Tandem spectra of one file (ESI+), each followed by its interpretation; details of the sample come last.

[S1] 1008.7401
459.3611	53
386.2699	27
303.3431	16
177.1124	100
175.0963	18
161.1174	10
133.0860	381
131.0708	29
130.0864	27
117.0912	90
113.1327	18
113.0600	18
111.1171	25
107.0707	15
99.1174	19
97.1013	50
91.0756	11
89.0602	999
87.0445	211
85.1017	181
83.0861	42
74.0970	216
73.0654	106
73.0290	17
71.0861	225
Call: Ion formula probably C50H106NO18+. RT 673 s.
Peak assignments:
  71.0861 C5H11+
  73.0654 C4H9O+
  83.0861 C6H11+
  85.1017 C6H13+
  87.0445 C4H7O2+
  89.0602 C4H9O2+
  97.1013 C7H13+
  117.0912 C6H13O2+
  133.0860 C6H13O3+
  177.1124 C8H17O4+

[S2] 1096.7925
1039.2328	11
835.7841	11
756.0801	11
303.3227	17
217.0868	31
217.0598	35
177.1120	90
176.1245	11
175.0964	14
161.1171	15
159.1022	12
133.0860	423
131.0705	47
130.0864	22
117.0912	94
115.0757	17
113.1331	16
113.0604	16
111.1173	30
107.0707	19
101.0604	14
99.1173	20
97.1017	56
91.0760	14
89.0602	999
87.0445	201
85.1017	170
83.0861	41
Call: Tentatively CCCCCCCCCCCCCCCCOCCOCCOCCOCCOCCOCCOCCOCCOCCOCCOCCOCCOCCOCCOCCOCCOCCOCCOCCO or a related isomer (C54H110O20, [M+NH4]+). RT 671 s.
Ranked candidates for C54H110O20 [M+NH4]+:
  0.36 CCCCCCCCCCCCCCCCOCCOCCOCCOCCOCCOCCOCCOCCOCCOCCOCCOCCOCCOCCOCCOCCOCCOCCOCCO
  0.64 other
Peak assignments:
  83.0861 C6H11+
  85.1017 C6H13+
  87.0445 C4H7O2+
  89.0602 C4H9O2+
  97.1017 C7H13+
  117.0912 C6H13O2+
  131.0705 C6H11O3+
  133.0860 C6H13O3+
  177.1120 C8H17O4+

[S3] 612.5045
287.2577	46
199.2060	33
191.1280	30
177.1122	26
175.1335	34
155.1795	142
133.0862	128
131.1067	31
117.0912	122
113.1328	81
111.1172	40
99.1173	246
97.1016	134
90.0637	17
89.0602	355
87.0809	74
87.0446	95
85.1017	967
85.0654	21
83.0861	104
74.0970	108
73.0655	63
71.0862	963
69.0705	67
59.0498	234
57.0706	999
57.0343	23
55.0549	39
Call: Tentatively CCCCCCCCCCCCOCC(C)OCC(C)OCC(C)OCC(C)OCCOCCOCCOCCO or a related isomer (C32H66O9, [M+NH4]+). RT 653 s.
Ranked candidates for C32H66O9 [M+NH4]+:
  0.57 CCCCCCCCCCCCOCC(C)OCC(C)OCC(C)OCC(C)OCCOCCOCCOCCO
  0.43 other
Peak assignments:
  57.0706 C4H9+
  59.0498 C3H7O+
  69.0705 C5H9+
  71.0862 C5H11+
  73.0655 C4H9O+
  83.0861 C6H11+
  85.1017 C6H13+
  87.0446 C4H7O2+
  87.0809 C5H11O+
  97.1016 C7H13+
  99.1173 C7H15+
  111.1172 C8H15+
  113.1328 C8H17+
  117.0912 C6H13O2+
  155.1795 C11H23+

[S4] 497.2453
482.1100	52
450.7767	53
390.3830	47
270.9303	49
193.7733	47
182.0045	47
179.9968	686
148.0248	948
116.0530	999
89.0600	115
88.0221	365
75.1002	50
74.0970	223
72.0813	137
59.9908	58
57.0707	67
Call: Low-mass fragments fit 89.0600 C4H9O2+, 74.0970 C4H12N+, 72.0813 C4H10N+. No confident formula. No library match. RT 672 s.

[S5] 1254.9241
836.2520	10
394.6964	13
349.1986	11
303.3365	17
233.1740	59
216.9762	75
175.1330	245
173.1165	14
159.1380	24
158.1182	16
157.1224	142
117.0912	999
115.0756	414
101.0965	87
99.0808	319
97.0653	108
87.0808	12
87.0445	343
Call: [M+NH4]+ of C63H128O22, probably CC(O)COC(C)COC(C)COC(C)COC(C)COC(C)COC(C)COC(C)COC(C)COC(C)COC(C)COC(C)COC(C)COC(C)COC(C)COC(C)COC(C)COC(C)COC(C)COC(C)COC(C)CO. RT 666 s.
Ranked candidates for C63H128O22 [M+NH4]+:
  0.77 CC(O)COC(C)COC(C)COC(C)COC(C)COC(C)COC(C)COC(C)COC(C)COC(C)COC(C)COC(C)COC(C)COC(C)COC(C)COC(C)COC(C)COC(C)COC(C)COC(C)COC(C)CO
  0.23 other
Peak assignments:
  87.0445 C4H7O2+
  97.0653 C6H9O+
  99.0808 C6H11O+
  101.0965 C6H13O+
  115.0756 C6H11O2+
  117.0912 C6H13O2+
  157.1224 C9H17O2+
  175.1330 C9H19O3+

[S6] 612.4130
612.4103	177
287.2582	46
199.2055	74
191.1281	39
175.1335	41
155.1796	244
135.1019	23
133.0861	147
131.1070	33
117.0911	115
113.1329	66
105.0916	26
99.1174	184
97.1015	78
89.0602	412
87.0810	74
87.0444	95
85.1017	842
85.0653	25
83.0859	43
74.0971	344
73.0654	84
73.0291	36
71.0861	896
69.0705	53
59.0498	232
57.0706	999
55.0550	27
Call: Low-mass fragments fit 155.1796 C11H23+, 133.0861 C6H13O3+, 117.0911 C6H13O2+, 113.1329 C8H17+, 99.1174 C7H15+, 97.1015 C7H13+, 89.0602 C4H9O2+, 87.0810 C5H11O+, 87.0444 C4H7O2+, 85.1017 C6H13+, 74.0971 C4H12N+, 73.0654 C4H9O+, 71.0861 C5H11+, 69.0705 C5H9+. No confident formula. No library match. RT 659 s.

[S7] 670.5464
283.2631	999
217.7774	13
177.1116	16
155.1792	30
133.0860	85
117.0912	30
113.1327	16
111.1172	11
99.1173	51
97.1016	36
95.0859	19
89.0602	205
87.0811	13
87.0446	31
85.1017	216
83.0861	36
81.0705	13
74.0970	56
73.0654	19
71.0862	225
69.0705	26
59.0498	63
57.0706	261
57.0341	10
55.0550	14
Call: Tentatively CCCCCCCCCCCCOCC(C)OCC(C)OCC(C)OCC(C)OCC(C)OCCOCCOCCOCCO or a related isomer (C35H72O10, [M+NH4]+). RT 660 s.
Peak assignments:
  57.0706 C4H9+
  59.0498 C3H7O+
  71.0862 C5H11+
  85.1017 C6H13+
  99.1173 C7H15+
  283.2631 C18H35O2+

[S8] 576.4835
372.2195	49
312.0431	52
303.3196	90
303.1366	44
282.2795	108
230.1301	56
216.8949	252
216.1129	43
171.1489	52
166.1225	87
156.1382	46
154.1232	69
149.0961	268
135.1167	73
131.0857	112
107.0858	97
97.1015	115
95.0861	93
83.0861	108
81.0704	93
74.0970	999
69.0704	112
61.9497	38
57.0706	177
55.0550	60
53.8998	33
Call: Formula candidates: C32H66NO7+ 0.74. Under C32H66NO7+: fragments: 282.2795 C18H36NO+, 166.1225 C10H16NO+, 156.1382 C9H18NO+, 154.1232 C9H16NO+, 149.0961 C10H13O+, 135.1167 C10H15+, 131.0857 C10H11+, 107.0858 C8H11+, 97.1015 C7H13+, 95.0861 C7H11+, 83.0861 C6H11+, 81.0704 C6H9+, 69.0704 C5H9+, 57.0706 C4H9+, 55.0550 C4H7+. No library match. RT 667 s.

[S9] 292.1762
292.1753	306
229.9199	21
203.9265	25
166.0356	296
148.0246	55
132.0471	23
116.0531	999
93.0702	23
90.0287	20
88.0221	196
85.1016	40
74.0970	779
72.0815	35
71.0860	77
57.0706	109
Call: Low-mass fragments fit 74.0970 C4H12N+, 71.0860 C5H11+. Formula candidates: C14H30NOS2+ 0.16. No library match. RT 670 s.

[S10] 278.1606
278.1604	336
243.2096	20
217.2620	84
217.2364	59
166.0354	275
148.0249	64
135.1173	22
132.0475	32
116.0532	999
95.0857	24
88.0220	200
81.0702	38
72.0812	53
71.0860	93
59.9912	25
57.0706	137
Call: Low-mass fragments fit 72.0812 C4H10N+, 71.0860 C5H11+. Formula candidates: C13H28NOS2+ 0.11. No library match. RT 661 s.

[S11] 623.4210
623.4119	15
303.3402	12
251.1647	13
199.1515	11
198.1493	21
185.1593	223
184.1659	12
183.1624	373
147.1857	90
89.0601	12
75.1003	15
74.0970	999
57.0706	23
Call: Low-mass fragments fit 74.0970 C4H12N+. Formula candidates: C41H55N2O3+ 0.40. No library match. RT 673 s.

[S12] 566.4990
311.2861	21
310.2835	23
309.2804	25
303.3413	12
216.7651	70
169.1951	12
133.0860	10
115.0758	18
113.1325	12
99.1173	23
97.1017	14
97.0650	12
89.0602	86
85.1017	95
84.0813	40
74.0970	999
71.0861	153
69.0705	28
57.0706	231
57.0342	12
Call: Ion formula probably C31H68NO7+. The call may need more than this one scan. RT 665 s.
Peak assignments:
  57.0706 C4H9+
  71.0861 C5H11+
  85.1017 C6H13+

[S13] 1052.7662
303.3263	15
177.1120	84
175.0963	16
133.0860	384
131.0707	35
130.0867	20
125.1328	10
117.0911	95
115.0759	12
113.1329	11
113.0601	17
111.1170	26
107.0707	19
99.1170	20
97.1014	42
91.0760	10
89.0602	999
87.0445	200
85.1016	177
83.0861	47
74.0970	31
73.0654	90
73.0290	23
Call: Tentatively CCCCCCCCCCCCCCCCOCCOCCOCCOCCOCCOCCOCCOCCOCCOCCOCCOCCOCCOCCOCCOCCOCCOCCO or a related isomer (C52H106O19, [M+NH4]+). RT 672 s.
Ranked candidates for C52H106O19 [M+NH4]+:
  0.68 CCCCCCCCCCCCCCCCOCCOCCOCCOCCOCCOCCOCCOCCOCCOCCOCCOCCOCCOCCOCCOCCOCCOCCO
  0.32 other
Peak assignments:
  73.0654 C4H9O+
  83.0861 C6H11+
  85.1016 C6H13+
  87.0445 C4H7O2+
  89.0602 C4H9O2+
  97.1014 C7H13+
  117.0911 C6H13O2+
  133.0860 C6H13O3+
  177.1120 C8H17O4+

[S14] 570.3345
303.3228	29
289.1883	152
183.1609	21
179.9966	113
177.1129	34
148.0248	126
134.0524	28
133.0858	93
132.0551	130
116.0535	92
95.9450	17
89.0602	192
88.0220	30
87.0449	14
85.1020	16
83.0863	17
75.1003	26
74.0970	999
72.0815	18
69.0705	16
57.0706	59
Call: Low-mass fragments fit 89.0602 C4H9O2+, 74.0970 C4H12N+. No confident formula. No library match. RT 672 s.

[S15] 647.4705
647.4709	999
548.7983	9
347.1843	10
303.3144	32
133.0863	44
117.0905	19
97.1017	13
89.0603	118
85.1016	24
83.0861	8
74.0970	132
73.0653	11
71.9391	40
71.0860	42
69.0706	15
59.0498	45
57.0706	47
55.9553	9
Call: Likely formula C33H68O10 ([M+Na]+, ion C33H68NaO10+). Class: Organooxygen compounds. Another ion of the same compound would help confirm this. RT 666 s.
Peak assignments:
  57.0706 C4H9+
  59.0498 C3H7O+
  69.0706 C5H9+
  71.0860 C5H11+
  73.0653 C4H9O+
  83.0861 C6H11+
  85.1016 C6H13+
  89.0603 C4H9O2+
  97.1017 C7H13+
  117.0905 C6H13O2+
  133.0863 C6H13O3+
  647.4709 C33H68NaO10+ precursor

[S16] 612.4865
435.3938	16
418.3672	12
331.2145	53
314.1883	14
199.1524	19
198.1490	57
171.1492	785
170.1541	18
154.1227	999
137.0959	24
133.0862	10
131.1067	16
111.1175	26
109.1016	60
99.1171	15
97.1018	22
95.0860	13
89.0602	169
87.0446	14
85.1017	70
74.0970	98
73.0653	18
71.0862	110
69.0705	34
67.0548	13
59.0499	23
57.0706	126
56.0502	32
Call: Low-mass fragments fit 171.1492 C9H19N2O+, 154.1227 C9H16NO+, 109.1016 C8H13+, 89.0602 C4H9O2+, 85.1017 C6H13+, 74.0970 C4H12N+, 71.0862 C5H11+. No confident formula. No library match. RT 665 s.

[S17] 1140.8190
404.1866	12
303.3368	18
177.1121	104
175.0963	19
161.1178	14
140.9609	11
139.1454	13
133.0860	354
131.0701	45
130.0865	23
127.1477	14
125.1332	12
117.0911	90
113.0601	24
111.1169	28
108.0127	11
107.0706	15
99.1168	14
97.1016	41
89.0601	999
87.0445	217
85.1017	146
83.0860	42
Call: Tentatively Polyethylene glycol cetyl ether, CCCCCCCCCCCCCCCCOCCOCCOCCOCCOCCOCCOCCOCCOCCOCCOCCOCCOCCOCCOCCOCCOCCOCCOCCOCCO or a related isomer (C56H114O21, [M+NH4]+). RT 671 s.
Ranked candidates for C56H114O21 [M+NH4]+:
  0.37 Polyethylene glycol cetyl ether, CCCCCCCCCCCCCCCCOCCOCCOCCOCCOCCOCCOCCOCCOCCOCCOCCOCCOCCOCCOCCOCCOCCOCCOCCOCCO
  0.63 other
Peak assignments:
  83.0860 C6H11+
  85.1017 C6H13+
  87.0445 C4H7O2+
  89.0601 C4H9O2+
  97.1016 C7H13+
  117.0911 C6H13O2+
  131.0701 C6H11O3+
  133.0860 C6H13O3+
  177.1121 C8H17O4+

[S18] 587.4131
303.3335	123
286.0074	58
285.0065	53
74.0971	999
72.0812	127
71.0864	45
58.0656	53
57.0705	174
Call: Low-mass fragments fit 74.0971 C4H12N+, 72.0812 C4H10N+, 58.0656 C3H8N+, 57.0705 C4H9+. No confident formula. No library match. RT 663 s.

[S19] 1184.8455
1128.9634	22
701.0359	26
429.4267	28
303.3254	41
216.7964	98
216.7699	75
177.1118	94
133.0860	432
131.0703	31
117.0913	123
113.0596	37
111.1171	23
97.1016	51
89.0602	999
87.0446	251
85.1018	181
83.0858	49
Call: Likely formula C58H118O22 ([M+NH4]+, ion C58H122NO22+). RT 670 s.
Ranked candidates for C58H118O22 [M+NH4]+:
  0.21 CCCCCCCCCCCCCCCCOCCOCCOCCOCCOCCOCCOCCOCCOCCOCCOCCOCCOCCOCCOCCOCCOCCOCCOCCOCCOCCO
  0.79 other
Peak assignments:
  83.0858 C6H11+
  85.1018 C6H13+
  87.0446 C4H7O2+
  89.0602 C4H9O2+
  97.1016 C7H13+
  117.0913 C6H13O2+
  133.0860 C6H13O3+
  177.1118 C8H17O4+

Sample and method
Source given for the study: environmental samples
Instrument: Q Exactive HF
Preparation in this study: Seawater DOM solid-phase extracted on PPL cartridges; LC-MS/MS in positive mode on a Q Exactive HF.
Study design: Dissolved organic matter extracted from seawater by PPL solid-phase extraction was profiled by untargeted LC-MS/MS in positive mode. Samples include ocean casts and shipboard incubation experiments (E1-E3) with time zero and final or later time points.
Run details: material: seawater dissolved organic matter; extract: PPL solid-phase extraction; method: LC-MS/MS positive mode, Q Exactive HF; setting: incubation experiment E3
Dataset: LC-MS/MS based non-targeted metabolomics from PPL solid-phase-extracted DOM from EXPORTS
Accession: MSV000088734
